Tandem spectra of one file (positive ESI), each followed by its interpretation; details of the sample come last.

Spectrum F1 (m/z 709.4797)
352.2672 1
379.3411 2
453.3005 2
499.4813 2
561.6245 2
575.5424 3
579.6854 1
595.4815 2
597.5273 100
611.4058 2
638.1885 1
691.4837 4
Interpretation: Best ion formula, uncertain: C40H70O8P+. A better scan would help confirm this. Much of the strong signal is not assigned to this ion. tR 47.3 min. Collision energy 35.

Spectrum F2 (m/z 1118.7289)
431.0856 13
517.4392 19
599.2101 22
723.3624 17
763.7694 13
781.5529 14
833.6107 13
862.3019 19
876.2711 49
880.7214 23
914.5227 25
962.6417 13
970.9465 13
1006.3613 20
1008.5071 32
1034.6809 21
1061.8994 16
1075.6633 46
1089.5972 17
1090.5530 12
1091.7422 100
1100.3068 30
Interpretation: Best ion formula, uncertain: C60H96N9O11+. This ion alone may not settle the call. Much of the strong signal is not assigned to this ion. tR 47.8 min. Collision energy 35.

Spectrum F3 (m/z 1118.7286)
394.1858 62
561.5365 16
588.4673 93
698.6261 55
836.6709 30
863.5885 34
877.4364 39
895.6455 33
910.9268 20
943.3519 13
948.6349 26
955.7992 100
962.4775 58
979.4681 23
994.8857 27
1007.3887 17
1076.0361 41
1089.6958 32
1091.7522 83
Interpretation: Best ion formula, uncertain: C60H96N9O11+. This ion alone may not settle the call. Much of the strong signal is not assigned to this ion. tR 42.5 min. Collision energy 35.

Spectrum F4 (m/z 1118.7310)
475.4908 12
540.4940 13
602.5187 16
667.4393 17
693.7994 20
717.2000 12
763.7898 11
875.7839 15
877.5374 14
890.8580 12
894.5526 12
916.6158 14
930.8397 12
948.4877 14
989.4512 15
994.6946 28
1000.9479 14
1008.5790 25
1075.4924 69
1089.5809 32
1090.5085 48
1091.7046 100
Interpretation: Best ion formula, uncertain: C60H96N9O11+. This ion alone may not settle the call. Much of the strong signal is not assigned to this ion. tR 47.0 min. Collision energy 35.

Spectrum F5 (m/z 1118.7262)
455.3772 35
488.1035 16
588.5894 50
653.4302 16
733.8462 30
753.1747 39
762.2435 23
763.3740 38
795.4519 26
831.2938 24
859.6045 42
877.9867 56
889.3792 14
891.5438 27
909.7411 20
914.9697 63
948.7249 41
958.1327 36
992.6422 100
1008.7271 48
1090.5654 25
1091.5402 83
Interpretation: Best ion formula, uncertain: C60H96N9O11+. This ion alone may not settle the call. Much of the strong signal is not assigned to this ion. tR 45.9 min. Collision energy 35.

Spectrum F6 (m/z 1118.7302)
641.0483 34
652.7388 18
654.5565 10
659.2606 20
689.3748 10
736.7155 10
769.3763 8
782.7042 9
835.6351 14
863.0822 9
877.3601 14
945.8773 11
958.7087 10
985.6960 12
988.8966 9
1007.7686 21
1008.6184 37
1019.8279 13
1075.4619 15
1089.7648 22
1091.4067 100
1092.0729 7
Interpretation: Best ion formula, uncertain: C60H96N9O11+. This ion alone may not settle the call. Much of the strong signal is not assigned to this ion. tR 46.5 min. Collision energy 35.

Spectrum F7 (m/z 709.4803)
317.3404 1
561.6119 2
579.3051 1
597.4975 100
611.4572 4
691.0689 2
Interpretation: Best ion formula, uncertain: C40H70O8P+. tR 45.6 min. Collision energy 35.

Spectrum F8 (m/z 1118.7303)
491.1274 14
623.3145 17
655.6340 20
688.3744 11
748.4570 16
749.5063 14
765.4617 12
782.4417 13
849.5698 30
863.4241 12 C43H59N8O11+
890.5992 16
895.2780 31
947.2780 11
948.6775 12
962.5872 44
1007.6677 23
1008.8579 19
1074.8000 27
1075.9519 17
1083.0675 17
1089.7656 19
1091.6233 100
Interpretation: Best ion formula, uncertain: C60H96N9O11+. This ion alone may not settle the call. tR 45.1 min. Collision energy 35.

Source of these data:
Organism listed for the study: Brassica oleracea var. capitata
MS platform: LTQ-FT (Thermo Fisher Scientific)
Run details: cultivar: K7-705; tissue: leaf; organism: Brassica oleracea var. capitata
Dataset: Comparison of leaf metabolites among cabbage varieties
